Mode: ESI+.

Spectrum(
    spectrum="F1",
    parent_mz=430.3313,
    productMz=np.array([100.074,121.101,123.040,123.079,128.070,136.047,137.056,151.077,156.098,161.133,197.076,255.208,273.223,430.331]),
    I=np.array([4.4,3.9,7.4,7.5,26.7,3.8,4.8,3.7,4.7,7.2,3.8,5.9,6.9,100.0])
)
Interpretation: Composition C27H44NO3+; not identified further. It comes off at 287 s.

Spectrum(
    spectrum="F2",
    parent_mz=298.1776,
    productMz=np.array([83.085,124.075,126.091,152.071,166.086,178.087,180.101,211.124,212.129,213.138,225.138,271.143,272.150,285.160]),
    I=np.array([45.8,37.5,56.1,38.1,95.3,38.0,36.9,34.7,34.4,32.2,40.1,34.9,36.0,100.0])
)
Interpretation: Fragments with one fitting formula: 126.091 C7H12NO+, 124.075 C7H10NO+, 83.085 C6H11+. No confident formula. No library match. It comes off at 281 s.

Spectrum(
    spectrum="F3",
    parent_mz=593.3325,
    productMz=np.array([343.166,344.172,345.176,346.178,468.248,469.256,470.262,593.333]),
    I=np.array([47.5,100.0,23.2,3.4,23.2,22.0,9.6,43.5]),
    ion=["C22H21N3O+•","C19H24N2O4+•","","","C26H34N3O5+","C28H37O6+","C26H36N3O5+","C33H45N4O6+ (precursor)"]
)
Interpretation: Ion C33H45N4O6+, likely [M+H]+ of C33H44N4O6; structure open. (p = 0.88). It comes off at 279 s.
Ranked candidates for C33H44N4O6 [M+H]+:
12% CCC1=C(C)C(=O)NC1CC1=NC(=Cc2[nH]c(CC3NC(=O)C(CC)C3C)c(C)c2CCC(=O)O)C(CCC(=O)O)=C1C (in silico)
4% CCC=C(C)C(Cc1[nH]c(C=C2N=C(CC3NC(=O)C(C)=C3CC)C(C)=C2CCC(=O)O)c(CCC(=O)O)c1C)NC=O
84% not listed

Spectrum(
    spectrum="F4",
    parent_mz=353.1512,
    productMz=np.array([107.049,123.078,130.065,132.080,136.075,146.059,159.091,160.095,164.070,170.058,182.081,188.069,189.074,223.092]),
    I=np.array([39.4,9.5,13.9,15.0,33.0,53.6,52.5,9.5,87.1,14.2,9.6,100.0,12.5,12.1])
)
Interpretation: Fragments with one fitting formula: 159.091 C10H11N2+, 136.075 C8H10NO+, 132.080 C9H10N+, 130.065 C9H8N+, 107.049 C7H7O+. No confident formula. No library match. It comes off at 272 s.

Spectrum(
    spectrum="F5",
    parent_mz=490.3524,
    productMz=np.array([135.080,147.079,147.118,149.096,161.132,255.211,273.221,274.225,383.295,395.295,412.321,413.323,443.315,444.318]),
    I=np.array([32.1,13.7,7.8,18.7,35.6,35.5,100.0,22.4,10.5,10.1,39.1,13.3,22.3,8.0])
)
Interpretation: Composition C29H48NO5+; not identified further. It comes off at 301 s.

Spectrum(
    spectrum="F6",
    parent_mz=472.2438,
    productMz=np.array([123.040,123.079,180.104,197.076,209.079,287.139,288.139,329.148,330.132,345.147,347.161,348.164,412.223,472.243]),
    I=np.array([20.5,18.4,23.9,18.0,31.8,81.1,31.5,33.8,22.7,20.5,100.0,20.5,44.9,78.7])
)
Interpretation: Composition C25H34N3O6+; not identified further. A better scan would help confirm this. It comes off at 292 s.

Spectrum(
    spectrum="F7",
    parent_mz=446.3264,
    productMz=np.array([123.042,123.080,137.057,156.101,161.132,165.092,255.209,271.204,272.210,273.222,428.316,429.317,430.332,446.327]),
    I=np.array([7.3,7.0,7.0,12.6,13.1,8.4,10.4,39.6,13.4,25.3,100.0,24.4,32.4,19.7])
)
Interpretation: Composition C27H44NO4+; not identified further. It comes off at 299 s.

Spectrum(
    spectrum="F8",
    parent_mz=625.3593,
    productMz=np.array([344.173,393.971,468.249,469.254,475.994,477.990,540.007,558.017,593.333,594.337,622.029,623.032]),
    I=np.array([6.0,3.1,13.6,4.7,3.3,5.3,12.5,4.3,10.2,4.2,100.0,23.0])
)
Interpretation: Composition C34H49N4O7+; not identified further. A better scan would help confirm this. Much of the strong signal is not assigned to this ion. It comes off at 279 s.

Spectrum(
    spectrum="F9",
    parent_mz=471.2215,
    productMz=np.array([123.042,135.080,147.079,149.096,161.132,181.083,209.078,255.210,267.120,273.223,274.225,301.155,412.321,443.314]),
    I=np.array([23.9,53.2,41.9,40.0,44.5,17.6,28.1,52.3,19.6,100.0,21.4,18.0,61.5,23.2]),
    ion=["","C9H11O+","C10H11O+","C10H13O+","C12H17+","","","C19H27+","","","","C20H22NaO+","",""]
)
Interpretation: Ion formula probably C22H32N4NaO6+. The call may need more than this one scan. (p = 0.67). It comes off at 301 s.

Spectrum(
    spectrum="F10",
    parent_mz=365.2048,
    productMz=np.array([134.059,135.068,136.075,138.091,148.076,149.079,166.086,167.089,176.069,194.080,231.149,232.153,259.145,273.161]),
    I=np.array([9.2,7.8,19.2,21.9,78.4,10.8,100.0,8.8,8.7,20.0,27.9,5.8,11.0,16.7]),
    ion=["C8H8NO+","","C8H10NO+","C8H12NO+","C9H10NO+","","C9H12NO2+","","C10H10NO2+","C10H12NO3+","C14H19N2O+","","",""]
)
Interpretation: Ion formula probably C19H29N2O5+. (p = 0.75). It comes off at 276 s.

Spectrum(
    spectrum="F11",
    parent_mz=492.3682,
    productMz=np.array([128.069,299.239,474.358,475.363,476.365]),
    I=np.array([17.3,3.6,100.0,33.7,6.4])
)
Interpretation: Ion C29H50NO5+, likely [M+H]+ of C29H49NO5; structure open. It comes off at 270 s.

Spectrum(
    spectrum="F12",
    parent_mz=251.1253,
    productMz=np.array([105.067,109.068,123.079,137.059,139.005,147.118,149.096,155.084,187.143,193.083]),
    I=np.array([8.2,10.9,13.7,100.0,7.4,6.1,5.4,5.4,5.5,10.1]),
    ion=["","","","","","","C10H13O+","","","C9H14NaO3+ (loss of C3H6O)"]
)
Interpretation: Ion formula probably C12H20NaO4+. (p = 0.86). It comes off at 288 s.

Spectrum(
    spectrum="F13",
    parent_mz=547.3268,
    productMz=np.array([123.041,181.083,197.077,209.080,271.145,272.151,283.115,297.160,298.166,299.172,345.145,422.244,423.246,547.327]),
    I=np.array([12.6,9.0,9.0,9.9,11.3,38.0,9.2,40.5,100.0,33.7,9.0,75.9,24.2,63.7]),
    ion=["","","","","","C16H20N2O2+•","","","C18H22N2O2+•","","","C27H34O4+•","","C32H43N4O4+ (precursor)"]
)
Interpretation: Ion formula probably C32H43N4O4+. A better scan would help confirm this. (p = 0.73). It comes off at 296 s.

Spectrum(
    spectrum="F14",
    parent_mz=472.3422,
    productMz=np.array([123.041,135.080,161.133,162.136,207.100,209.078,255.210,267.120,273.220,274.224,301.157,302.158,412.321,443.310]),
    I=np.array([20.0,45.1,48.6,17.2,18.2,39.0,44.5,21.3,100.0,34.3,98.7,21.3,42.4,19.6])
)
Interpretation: Ion formula probably C29H46NO4+. It comes off at 302 s.

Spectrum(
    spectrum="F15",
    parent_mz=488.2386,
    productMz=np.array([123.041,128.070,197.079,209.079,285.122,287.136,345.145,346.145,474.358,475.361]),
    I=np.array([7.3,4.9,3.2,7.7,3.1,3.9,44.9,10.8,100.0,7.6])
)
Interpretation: Composition C25H34N3O7+; not identified further. A better scan would help confirm this. Much of the strong signal is not assigned to this ion. It comes off at 273 s.

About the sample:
Species named by the depositors: Homo sapiens
Mass spectrometer: maXis
Preparation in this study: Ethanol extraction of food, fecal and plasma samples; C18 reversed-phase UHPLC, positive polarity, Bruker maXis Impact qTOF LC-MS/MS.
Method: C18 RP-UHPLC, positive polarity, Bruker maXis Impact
Extract: ethanol
Project: CIAO C18-LC-MS/MS Positive Polarity
Tags: fecal, plasma, food
MassIVE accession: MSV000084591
